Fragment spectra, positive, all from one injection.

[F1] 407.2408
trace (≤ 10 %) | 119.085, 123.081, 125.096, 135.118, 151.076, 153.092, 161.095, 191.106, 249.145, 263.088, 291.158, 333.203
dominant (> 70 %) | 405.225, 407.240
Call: Likely formula C21H36O6 ([M+Na]+, ion C21H36NaO6+). Elutes at 5.7 min.

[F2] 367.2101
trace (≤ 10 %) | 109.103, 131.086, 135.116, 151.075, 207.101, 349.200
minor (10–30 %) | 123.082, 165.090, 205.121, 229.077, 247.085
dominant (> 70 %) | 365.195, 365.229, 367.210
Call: Precursor loses H2O to 349.200. Small ions: 131.086 C10H11+. Elutes at 5.5 min.

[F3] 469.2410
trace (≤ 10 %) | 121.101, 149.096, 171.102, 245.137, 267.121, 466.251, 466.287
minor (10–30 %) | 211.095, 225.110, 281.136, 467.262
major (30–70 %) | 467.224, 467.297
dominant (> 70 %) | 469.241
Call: Composition C22H38NaO9+; not identified further. Elutes at 5.6 min.

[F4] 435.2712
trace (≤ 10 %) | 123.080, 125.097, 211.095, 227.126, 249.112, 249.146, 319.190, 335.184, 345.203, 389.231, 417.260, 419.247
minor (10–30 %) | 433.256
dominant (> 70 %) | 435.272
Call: Unknown. Elutes at 5.7 min.

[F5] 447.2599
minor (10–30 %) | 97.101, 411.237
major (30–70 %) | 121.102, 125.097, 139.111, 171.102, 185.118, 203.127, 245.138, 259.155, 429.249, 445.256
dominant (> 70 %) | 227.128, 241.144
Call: Precursor loses H2O to 429.249. Best ion formula, uncertain: C22H39O9+. Elutes at 5.7 min.

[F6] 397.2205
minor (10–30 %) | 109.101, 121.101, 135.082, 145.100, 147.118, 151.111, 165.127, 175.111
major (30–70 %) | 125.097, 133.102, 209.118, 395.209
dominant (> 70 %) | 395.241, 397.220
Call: Small ions: 133.102 C10H13+, 121.101 C9H13+, 109.101 C8H13+. Elutes at 5.7 min.

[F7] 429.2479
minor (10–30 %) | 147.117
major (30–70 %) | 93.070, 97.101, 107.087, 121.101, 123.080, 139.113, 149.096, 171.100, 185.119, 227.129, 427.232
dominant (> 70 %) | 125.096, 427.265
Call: Likely formula C22H36O8 ([M+H]+, ion C22H37O8+). This scan alone may not settle the call. (p = 0.78). Elutes at 5.6 min.

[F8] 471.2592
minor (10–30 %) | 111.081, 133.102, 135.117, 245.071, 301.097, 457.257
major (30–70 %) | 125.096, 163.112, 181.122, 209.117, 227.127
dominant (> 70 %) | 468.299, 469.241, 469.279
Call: Best ion formula, uncertain: C24H39O9+. This spectrum alone may not be enough to confirm it. Elutes at 5.5 min.

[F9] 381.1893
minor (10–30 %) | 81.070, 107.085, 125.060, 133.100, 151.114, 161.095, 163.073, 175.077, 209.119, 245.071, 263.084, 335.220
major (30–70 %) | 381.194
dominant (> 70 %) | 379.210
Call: Small ions: 125.060 C7H9O2+, 81.070 C6H9+. Elutes at 5.8 min.

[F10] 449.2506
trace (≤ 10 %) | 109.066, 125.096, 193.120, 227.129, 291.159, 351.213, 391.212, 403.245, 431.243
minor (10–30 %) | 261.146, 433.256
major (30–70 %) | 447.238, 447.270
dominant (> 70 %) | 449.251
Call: Unknown. Elutes at 5.8 min.

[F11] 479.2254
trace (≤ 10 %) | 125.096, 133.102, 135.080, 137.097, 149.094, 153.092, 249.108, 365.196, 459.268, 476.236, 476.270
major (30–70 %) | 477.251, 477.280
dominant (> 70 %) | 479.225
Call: Small ions: 133.102 C10H13+. Elutes at 5.7 min.

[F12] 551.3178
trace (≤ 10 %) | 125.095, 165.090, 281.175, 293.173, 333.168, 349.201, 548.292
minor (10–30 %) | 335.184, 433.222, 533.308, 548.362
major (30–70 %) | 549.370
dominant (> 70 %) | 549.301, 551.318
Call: Precursor loses H2O to 533.308. Best ion formula, uncertain: C28H48NaO9+. Elutes at 5.6 min.

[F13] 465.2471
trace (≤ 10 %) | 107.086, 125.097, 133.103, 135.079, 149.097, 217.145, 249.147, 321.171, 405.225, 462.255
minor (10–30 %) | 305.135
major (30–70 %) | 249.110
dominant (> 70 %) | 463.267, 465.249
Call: Not annotated. Elutes at 5.7 min.

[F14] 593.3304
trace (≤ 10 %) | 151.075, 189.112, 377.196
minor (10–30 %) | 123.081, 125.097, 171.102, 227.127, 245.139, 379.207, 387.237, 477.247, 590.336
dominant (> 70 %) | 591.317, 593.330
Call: Best ion formula, uncertain: C32H49O10+. This ion alone may not settle the call. Elutes at 5.7 min.

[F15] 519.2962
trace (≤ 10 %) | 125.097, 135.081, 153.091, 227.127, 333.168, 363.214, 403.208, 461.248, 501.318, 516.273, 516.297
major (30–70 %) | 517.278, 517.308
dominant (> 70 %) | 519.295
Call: Small ions: 153.091 C9H13O2+, 135.081 C9H11O+. Elutes at 5.8 min.

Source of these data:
Sample origin: Homo sapiens
Mass spectrometer: maXis
Preparation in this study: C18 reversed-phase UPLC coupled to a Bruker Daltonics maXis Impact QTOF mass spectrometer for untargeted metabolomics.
Method: C18 RP-UPLC, Bruker maXis Impact
Data set: ONR Fecal match - ONR Plasma match
Accession: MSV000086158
